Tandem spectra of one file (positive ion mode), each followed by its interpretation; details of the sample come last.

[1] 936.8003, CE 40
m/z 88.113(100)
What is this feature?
Ion formula probably C60H106NO6+. The spectrum may be mixed. Observed at 15.0 min.

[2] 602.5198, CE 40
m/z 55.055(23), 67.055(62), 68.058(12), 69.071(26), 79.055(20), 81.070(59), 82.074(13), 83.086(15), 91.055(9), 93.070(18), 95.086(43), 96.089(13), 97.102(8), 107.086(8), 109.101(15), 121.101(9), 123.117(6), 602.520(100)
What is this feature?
Small ions: 123.117 C9H15+, 121.101 C9H13+, 109.101 C8H13+, 107.086 C8H11+, 97.102 C7H13+, 95.086 C7H11+, 93.070 C7H9+, 91.055 C7H7+, 83.086 C6H11+, 81.070 C6H9+, 79.055 C6H7+, 69.071 C5H9+, 67.055 C5H7+, 55.055 C4H7+. The spectrum may be mixed. Observed at 15.0 min.

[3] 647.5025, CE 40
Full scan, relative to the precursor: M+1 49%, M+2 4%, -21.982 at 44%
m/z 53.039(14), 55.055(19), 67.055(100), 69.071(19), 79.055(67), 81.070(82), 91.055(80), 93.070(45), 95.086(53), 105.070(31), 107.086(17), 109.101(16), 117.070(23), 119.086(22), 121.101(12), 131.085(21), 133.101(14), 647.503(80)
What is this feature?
C43H67O4+; most likely C43H68O5 as [M+H-H2O]+. No structure assigned. Observed at 15.0 min.
Peak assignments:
m/z 53.039 C4H5+
m/z 55.055 C4H7+
m/z 67.055 C5H7+
m/z 69.071 C5H9+
m/z 79.055 C6H7+
m/z 81.070 C6H9+
m/z 91.055 C7H7+
m/z 93.070 C7H9+
m/z 95.086 C7H11+
m/z 105.070 C8H9+
m/z 107.086 C8H11+
m/z 109.101 C8H13+
m/z 117.070 C9H9+
m/z 119.086 C9H11+
m/z 121.101 C9H13+
m/z 131.085 C10H11+
m/z 133.101 C10H13+
m/z 647.503 precursor

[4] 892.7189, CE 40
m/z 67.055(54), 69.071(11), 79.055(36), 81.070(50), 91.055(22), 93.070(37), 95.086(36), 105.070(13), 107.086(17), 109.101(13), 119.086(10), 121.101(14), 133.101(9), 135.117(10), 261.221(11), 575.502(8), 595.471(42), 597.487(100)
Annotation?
Small ions: 135.117 C10H15+, 133.101 C10H13+, 121.101 C9H13+, 119.086 C9H11+, 109.101 C8H13+, 107.086 C8H11+, 105.070 C8H9+, 95.086 C7H11+, 93.070 C7H9+, 91.055 C7H7+, 81.070 C6H9+, 79.055 C6H7+, 69.071 C5H9+, 67.055 C5H7+. Possible markers: 91.055 (benzyl or tropylium). The spectrum may be mixed. Observed at 15.0 min.

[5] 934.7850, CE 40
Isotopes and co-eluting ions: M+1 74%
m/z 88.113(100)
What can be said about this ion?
Ion formula probably C60H104NO6+. Observed at 15.1 min.

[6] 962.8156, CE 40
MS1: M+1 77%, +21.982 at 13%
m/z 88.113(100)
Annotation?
Ion formula probably C62H108NO6+. Observed at 15.1 min.

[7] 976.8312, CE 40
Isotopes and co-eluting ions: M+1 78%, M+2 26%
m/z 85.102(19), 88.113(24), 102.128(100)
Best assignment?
Ion formula probably C63H110NO6+. Observed at 15.1 min.
Peak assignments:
m/z 85.102 C6H13+

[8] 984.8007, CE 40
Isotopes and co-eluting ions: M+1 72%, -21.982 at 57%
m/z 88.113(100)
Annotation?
Ion formula probably C64H106NO6+. Class: Glycerolipids. This scan alone may not settle the call. Observed at 15.1 min.

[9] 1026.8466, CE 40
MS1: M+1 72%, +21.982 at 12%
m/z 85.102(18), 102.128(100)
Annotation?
Small ions: 102.128 C6H16N+, 85.102 C6H13+. Observed at 15.1 min.

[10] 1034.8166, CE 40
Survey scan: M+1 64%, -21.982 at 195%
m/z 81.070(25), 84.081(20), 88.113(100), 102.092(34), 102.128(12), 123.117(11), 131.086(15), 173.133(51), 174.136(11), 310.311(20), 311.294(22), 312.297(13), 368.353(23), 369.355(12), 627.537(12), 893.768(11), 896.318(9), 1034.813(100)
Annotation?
Small ions: 173.133 C13H17+, 131.086 C10H11+, 123.117 C9H15+, 102.128 C6H16N+, 88.113 C5H14N+, 84.081 C5H10N+, 81.070 C6H9+. Possible markers: 84.081 (lysine or pipecolate immonium). Observed at 15.1 min.

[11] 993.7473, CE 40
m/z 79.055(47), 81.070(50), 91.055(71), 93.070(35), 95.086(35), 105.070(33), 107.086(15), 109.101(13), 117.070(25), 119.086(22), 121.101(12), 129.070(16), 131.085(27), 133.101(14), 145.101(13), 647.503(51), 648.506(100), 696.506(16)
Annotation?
Small ions: 145.101 C11H13+, 133.101 C10H13+, 131.085 C10H11+, 129.070 C10H9+, 121.101 C9H13+, 119.086 C9H11+, 117.070 C9H9+, 109.101 C8H13+, 107.086 C8H11+, 105.070 C8H9+, 95.086 C7H11+, 93.070 C7H9+, 91.055 C7H7+, 81.070 C6H9+, 79.055 C6H7+. Possible markers: 91.055 (benzyl or tropylium). The spectrum may be mixed. Observed at 15.1 min.

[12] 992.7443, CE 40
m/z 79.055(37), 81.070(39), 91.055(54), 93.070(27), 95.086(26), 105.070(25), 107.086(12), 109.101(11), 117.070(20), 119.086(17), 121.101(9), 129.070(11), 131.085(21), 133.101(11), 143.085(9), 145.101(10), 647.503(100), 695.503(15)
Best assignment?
Small ions: 145.101 C11H13+, 143.085 C11H11+, 133.101 C10H13+, 131.085 C10H11+, 129.070 C10H9+, 121.101 C9H13+, 119.086 C9H11+, 117.070 C9H9+, 109.101 C8H13+, 107.086 C8H11+, 105.070 C8H9+, 95.086 C7H11+, 93.070 C7H9+, 91.055 C7H7+, 81.070 C6H9+, 79.055 C6H7+. Possible markers: 91.055 (benzyl or tropylium). The spectrum may be mixed. Observed at 15.1 min.

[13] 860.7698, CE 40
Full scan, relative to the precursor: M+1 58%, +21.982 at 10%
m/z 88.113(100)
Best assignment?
Ion formula probably C54H102NO6+. Observed at 15.1 min.

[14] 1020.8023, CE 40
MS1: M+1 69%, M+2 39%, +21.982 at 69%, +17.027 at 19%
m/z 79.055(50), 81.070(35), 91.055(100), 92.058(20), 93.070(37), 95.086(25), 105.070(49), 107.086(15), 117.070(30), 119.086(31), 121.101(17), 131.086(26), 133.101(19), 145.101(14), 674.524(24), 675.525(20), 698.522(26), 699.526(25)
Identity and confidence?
Ion formula probably C67H106NO6+. Observed at 15.1 min.
Peak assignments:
m/z 79.055 C6H7+
m/z 81.070 C6H9+
m/z 91.055 C7H7+
m/z 93.070 C7H9+
m/z 95.086 C7H11+
m/z 105.070 C8H9+
m/z 107.086 C8H11+
m/z 117.070 C9H9+
m/z 119.086 C9H11+
m/z 121.101 C9H13+
m/z 131.086 C10H11+
m/z 133.101 C10H13+
m/z 145.101 C11H13+
m/z 675.525 C44H69NO4+•
m/z 699.526 C46H69NO4+•

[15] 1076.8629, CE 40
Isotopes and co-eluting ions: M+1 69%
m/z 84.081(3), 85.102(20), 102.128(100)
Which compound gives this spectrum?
Small ions: 102.128 C6H16N+, 85.102 C6H13+. Observed at 15.1 min.

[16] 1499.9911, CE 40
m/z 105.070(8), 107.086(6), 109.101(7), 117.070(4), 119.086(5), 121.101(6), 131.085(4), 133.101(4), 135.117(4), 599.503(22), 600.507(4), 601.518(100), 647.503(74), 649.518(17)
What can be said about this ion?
Ion formula probably C85H143O17P2+. The selected precursor is its M+2 isotope peak. Observed at 15.1 min.

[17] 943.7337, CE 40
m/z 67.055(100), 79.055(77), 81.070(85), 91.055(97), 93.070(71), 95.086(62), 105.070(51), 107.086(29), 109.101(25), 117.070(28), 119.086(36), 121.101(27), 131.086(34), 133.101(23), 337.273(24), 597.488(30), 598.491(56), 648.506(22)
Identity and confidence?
Small ions: 133.101 C10H13+, 131.086 C10H11+, 121.101 C9H13+, 119.086 C9H11+, 117.070 C9H9+, 109.101 C8H13+, 107.086 C8H11+, 105.070 C8H9+, 95.086 C7H11+, 93.070 C7H9+, 91.055 C7H7+, 81.070 C6H9+, 79.055 C6H7+, 67.055 C5H7+. Possible markers: 91.055 (benzyl or tropylium). The spectrum may be mixed. Observed at 15.1 min.

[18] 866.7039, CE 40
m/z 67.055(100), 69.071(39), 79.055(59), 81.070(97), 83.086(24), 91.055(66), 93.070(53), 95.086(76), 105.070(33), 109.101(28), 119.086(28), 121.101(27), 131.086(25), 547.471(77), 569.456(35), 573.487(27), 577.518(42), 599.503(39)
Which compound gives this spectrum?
Small ions: 131.086 C10H11+, 121.101 C9H13+, 119.086 C9H11+, 109.101 C8H13+, 105.070 C8H9+, 95.086 C7H11+, 93.070 C7H9+, 91.055 C7H7+, 83.086 C6H11+, 81.070 C6H9+, 79.055 C6H7+, 69.071 C5H9+, 67.055 C5H7+. Possible markers: 91.055 (benzyl or tropylium). The spectrum may be mixed. Observed at 15.1 min.

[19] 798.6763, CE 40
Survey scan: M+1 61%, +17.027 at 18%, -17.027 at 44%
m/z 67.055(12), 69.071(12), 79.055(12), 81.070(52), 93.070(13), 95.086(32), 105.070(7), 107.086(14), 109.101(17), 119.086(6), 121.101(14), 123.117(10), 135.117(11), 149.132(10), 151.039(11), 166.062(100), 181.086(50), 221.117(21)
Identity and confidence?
Small ions: 149.132 C11H17+, 135.117 C10H15+, 123.117 C9H15+, 121.101 C9H13+, 119.086 C9H11+, 109.101 C8H13+, 107.086 C8H11+, 105.070 C8H9+, 95.086 C7H11+, 93.070 C7H9+, 81.070 C6H9+, 79.055 C6H7+, 69.071 C5H9+, 67.055 C5H7+. Observed at 15.2 min.

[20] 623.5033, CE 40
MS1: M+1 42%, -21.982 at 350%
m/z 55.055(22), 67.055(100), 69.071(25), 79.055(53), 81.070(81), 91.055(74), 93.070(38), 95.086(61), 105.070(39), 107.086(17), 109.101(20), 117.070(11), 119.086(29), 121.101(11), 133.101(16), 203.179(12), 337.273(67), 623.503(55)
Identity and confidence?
Ion formula probably C41H67O4+. Observed at 15.2 min.
Peak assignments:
m/z 55.055 C4H7+
m/z 67.055 C5H7+
m/z 69.071 C5H9+
m/z 79.055 C6H7+
m/z 81.070 C6H9+
m/z 91.055 C7H7+
m/z 93.070 C7H9+
m/z 95.086 C7H11+
m/z 105.070 C8H9+
m/z 107.086 C8H11+
m/z 109.101 C8H13+
m/z 117.070 C9H9+
m/z 119.086 C9H11+
m/z 121.101 C9H13+
m/z 133.101 C10H13+
m/z 203.179 C15H23+
m/z 337.273 C21H37O3+
m/z 623.503 precursor

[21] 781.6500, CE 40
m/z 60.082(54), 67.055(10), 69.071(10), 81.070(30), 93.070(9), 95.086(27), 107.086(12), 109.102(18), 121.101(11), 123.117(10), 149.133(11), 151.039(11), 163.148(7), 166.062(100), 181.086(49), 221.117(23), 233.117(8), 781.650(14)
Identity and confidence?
Small ions: 163.148 C12H19+, 149.133 C11H17+, 123.117 C9H15+, 121.101 C9H13+, 109.102 C8H13+, 107.086 C8H11+, 95.086 C7H11+, 93.070 C7H9+, 81.070 C6H9+, 69.071 C5H9+, 67.055 C5H7+, 60.082 C3H10N+. The spectrum may be mixed. Observed at 15.2 min.

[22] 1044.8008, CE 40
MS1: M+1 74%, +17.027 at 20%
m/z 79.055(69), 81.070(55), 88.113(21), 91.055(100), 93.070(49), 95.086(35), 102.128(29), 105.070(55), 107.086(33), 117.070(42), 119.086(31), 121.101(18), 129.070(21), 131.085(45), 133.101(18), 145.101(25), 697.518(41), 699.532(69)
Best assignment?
Small ions: 145.101 C11H13+, 131.085 C10H11+, 129.070 C10H9+, 121.101 C9H13+, 119.086 C9H11+, 117.070 C9H9+, 107.086 C8H11+, 105.070 C8H9+, 102.128 C6H16N+, 95.086 C7H11+, 93.070 C7H9+, 91.055 C7H7+, 88.113 C5H14N+, 81.070 C6H9+, 79.055 C6H7+. Possible markers: 91.055 (benzyl or tropylium). Observed at 15.2 min.

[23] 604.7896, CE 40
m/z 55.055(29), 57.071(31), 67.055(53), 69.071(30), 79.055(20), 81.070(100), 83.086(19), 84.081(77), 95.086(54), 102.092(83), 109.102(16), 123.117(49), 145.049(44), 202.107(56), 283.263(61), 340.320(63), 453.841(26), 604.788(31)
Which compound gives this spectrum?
Small ions: 123.117 C9H15+, 109.102 C8H13+, 95.086 C7H11+, 84.081 C5H10N+, 83.086 C6H11+, 81.070 C6H9+, 79.055 C6H7+, 69.071 C5H9+, 67.055 C5H7+, 57.071 C4H9+, 55.055 C4H7+. Possible markers: 84.081 (lysine or pipecolate immonium). The spectrum may be mixed. Observed at 15.2 min.

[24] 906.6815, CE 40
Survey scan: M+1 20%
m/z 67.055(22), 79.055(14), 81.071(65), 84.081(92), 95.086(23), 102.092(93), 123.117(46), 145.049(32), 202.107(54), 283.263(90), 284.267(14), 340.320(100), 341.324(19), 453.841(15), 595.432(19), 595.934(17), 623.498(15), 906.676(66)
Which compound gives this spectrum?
Ion formula probably C54H93NNaO8+. Another ion of the same compound would help confirm this. Observed at 15.2 min.
Peak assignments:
m/z 67.055 C5H7+
m/z 79.055 C6H7+
m/z 81.071 C6H9+
m/z 84.081 C5H10N+
m/z 95.086 C7H11+
m/z 102.092 C5H12NO+
m/z 123.117 C9H15+
m/z 145.049 C6H9O4+
m/z 202.107 C9H16NO4+
m/z 283.263 C18H35O2+
m/z 340.320 C21H42NO2+
m/z 595.432 C36H60NaO5+
m/z 906.676 precursor

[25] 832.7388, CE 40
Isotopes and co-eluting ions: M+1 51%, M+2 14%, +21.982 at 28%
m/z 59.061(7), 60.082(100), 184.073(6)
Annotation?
Small ions: 60.082 C3H10N+, 59.061 C2H7N2+. Observed at 15.2 min.

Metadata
Organism or sample type: Mus musculus
Mass spectrometer: Thermo Q Exactive Plus Orbitrap
Time: 2 weeks post-surgery
Method: positive ion mode, reversed phase C18
Genotype: Fgf21 floxed control (wild type)
Material: heart
Treatment: sham surgery (control)
Sample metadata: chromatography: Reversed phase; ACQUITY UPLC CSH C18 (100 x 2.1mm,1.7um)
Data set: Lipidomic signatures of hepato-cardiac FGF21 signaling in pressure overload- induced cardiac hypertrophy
